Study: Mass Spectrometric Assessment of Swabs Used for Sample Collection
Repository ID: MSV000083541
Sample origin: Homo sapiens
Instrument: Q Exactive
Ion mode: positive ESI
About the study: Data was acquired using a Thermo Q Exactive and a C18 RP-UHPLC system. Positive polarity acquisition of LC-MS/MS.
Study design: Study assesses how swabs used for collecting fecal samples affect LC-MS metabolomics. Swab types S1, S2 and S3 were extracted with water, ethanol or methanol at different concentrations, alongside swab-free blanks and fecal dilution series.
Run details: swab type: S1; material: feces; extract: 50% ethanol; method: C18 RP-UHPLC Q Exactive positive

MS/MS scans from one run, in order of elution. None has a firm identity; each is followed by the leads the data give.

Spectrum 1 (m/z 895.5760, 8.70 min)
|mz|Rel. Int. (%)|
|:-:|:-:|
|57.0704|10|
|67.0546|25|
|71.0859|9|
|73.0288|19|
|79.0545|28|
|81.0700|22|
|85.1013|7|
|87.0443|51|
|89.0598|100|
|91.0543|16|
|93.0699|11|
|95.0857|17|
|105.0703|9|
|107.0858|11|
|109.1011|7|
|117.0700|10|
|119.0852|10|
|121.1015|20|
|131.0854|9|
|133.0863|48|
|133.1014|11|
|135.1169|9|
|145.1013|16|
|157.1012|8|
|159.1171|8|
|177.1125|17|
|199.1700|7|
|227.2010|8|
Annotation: Likely formula C44H88O15 ([M+K]+, ion C44H88KO15+). This ion alone may not settle the call.
Peaks: 57.0704 C4H9+; 67.0546 C5H7+; 71.0859 C5H11+; 73.0288 C3H5O2+; 79.0545 C6H7+; 81.0700 C6H9+; 85.1013 C6H13+; 87.0443 C4H7O2+; 89.0598 C4H9O2+; 91.0543 C7H7+; 93.0699 C7H9+; 95.0857 C7H11+; 105.0703 C8H9+; 107.0858 C8H11+; 109.1011 C8H13+; 117.0700 C9H9+; 119.0852 C9H11+; 121.1015 C9H13+; 131.0854 C10H11+; 135.1169 C10H15+; 145.1013 C11H13+; 157.1012 C12H13+; 159.1171 C12H15+; 199.1700 C12H23O2+; 227.2010 C14H27O2+

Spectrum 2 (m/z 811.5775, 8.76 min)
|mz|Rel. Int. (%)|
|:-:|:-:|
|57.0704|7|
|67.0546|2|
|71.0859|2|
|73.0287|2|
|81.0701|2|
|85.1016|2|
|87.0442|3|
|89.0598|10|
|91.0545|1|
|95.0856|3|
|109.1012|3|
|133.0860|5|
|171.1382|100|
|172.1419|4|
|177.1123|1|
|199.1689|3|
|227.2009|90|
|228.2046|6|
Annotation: Likely CCCCCCCCCCCC(=O)OCCOCCOCCOCCOCCOCCOCCOCCOCCOCCOCCOC(=O)CCCCCCC or a close isomer (C42H82O14, [M+H]+).
Peaks: 57.0704 C4H9+; 89.0598 C4H9O2+; 171.1382 C10H19O2+; 227.2009 C14H27O2+
Structure candidates for C42H82O14 [M+H]+, most likely first: CCCCCCCCCCCC(=O)OCCOCCOCCOCCOCCOCCOCCOCCOCCOCCOCCOC(=O)CCCCCCC, p=0.71; CCCCCCCCCCCC(=O)OCCOCCOCCOCCOCCOCCOCCOCCOCCOCCOCCOC(=O)C(CC)CCCC, p=0.08; other, p=0.21

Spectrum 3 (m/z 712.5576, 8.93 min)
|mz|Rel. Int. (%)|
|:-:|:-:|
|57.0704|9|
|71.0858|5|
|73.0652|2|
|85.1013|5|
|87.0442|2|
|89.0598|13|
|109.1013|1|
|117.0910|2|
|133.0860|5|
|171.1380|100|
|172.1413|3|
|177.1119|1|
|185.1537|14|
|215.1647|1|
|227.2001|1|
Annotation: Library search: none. Candidate ion formulas, none certain: C37H78NO11+ (score 0.13, explains 95%). Small ions: 171.1380 C10H19O2+, 89.0598 C4H9O2+, 85.1013 C6H13+, 71.0858 C5H11+, 57.0704 C4H9+.

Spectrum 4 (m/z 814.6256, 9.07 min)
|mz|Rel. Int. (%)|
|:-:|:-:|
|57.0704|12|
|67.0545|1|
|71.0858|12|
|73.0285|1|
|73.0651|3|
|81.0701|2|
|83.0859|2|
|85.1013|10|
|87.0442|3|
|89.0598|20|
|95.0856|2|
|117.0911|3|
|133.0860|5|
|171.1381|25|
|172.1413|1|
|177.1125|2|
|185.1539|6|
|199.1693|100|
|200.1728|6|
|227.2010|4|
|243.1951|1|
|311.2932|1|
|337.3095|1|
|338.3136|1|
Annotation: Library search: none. No formula scored well. Small ions: 171.1381 C10H19O2+, 89.0598 C4H9O2+, 85.1013 C6H13+, 71.0858 C5H11+, 57.0704 C4H9+.

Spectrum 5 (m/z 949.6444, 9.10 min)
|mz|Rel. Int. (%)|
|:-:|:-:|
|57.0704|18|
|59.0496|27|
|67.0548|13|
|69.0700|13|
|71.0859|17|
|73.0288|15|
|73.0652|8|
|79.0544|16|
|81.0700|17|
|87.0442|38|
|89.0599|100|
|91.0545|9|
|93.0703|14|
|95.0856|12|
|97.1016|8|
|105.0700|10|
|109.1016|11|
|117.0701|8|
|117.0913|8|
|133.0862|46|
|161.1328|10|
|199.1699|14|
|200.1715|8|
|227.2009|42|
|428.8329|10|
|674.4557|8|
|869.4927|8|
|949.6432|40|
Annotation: Likely formula C48H94O16 ([M+Na]+, ion C48H94NaO16+). This ion alone may not settle the call.
Peaks: 57.0704 C4H9+; 59.0496 C3H7O+; 67.0548 C5H7+; 69.0700 C5H9+; 71.0859 C5H11+; 73.0288 C3H5O2+; 73.0652 C4H9O+; 79.0544 C6H7+; 81.0700 C6H9+; 87.0442 C4H7O2+; 89.0599 C4H9O2+; 91.0545 C7H7+; 93.0703 C7H9+; 95.0856 C7H11+; 97.1016 C7H13+; 105.0700 C8H9+; 109.1016 C8H13+; 117.0701 C9H9+; 117.0913 C6H13O2+; 161.1328 C12H17+; 199.1699 C12H23O2+; 227.2009 C14H27O2+; 949.6432 precursor

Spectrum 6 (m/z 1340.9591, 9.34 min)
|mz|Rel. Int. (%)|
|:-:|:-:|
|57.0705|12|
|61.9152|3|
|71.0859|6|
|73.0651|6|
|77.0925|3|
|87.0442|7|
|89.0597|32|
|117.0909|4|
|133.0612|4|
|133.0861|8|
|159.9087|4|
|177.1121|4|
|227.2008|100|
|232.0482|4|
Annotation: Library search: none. No formula scored well. Small ions: 89.0597 C4H9O2+, 87.0442 C4H7O2+, 73.0651 C4H9O+, 71.0859 C5H11+, 57.0705 C4H9+.

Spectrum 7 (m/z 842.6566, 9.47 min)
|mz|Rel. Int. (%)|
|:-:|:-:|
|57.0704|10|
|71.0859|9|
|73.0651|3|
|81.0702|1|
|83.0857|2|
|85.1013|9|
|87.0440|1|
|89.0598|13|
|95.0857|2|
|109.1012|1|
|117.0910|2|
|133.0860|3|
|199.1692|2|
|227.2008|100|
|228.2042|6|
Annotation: Tentatively CCCCCCCCCCCC(=O)OCCOCCOCCOCCOCCOCCOCCOCCOCCOCCOCCOCCCCCCCCCC or a related isomer (C44H88O13, [M+NH4]+). Likely class: Fatty Acyls.
Peaks: 57.0704 C4H9+; 71.0859 C5H11+; 85.1013 C6H13+; 227.2008 C14H27O2+
Structure candidates for C44H88O13 [M+NH4]+, most likely first: CCCCCCCCCCCC(=O)OCCOCCOCCOCCOCCOCCOCCOCCOCCOCCOCCOCCCCCCCCCC, p=0.50; other, p=0.50
